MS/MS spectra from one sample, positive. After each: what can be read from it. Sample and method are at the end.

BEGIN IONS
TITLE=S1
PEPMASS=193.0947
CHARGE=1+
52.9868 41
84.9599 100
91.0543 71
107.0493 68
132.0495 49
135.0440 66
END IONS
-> Composition C8H14N2NaO2+; not identified further. This ion alone may not settle the call. Much of the strong signal is not assigned to this ion. Observed at 4.5 min. Collision energy 35.

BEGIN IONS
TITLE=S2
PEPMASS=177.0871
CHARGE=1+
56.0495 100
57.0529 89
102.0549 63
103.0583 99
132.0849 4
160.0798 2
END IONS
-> [M+H]+ of C6H12N2O4, probably Ethylenediaminediacetic acid, O=C(O)CNCCNCC(=O)O. Much of the strong signal is not assigned to this ion. Observed at 4.5 min. Collision energy 35.

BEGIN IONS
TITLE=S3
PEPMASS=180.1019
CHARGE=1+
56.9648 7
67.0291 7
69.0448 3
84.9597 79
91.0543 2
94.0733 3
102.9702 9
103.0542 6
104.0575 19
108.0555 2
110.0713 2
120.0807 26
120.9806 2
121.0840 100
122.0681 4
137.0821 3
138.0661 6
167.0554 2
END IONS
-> Tentative composition C10H14NO2+. Much of the strong signal is not assigned to this ion. Observed at 4.5 min. Collision energy 35.

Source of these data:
Mass spectrometer: Thermo Orbitrap ID-X tribrid
Study design: Plasma metabolomics of adult COVID-19 patients to find metabolite changes linked to disease severity (non-severe outpatients versus severe hospitalized patients).
Sample metadata: run type: pooled QC; material: Blood (plasma); chromatography: Reversed phase; Thermo Accucore C18 (100 2.1mm, 2.6um)
Dataset: Metabolomics of COVID patients
Accession: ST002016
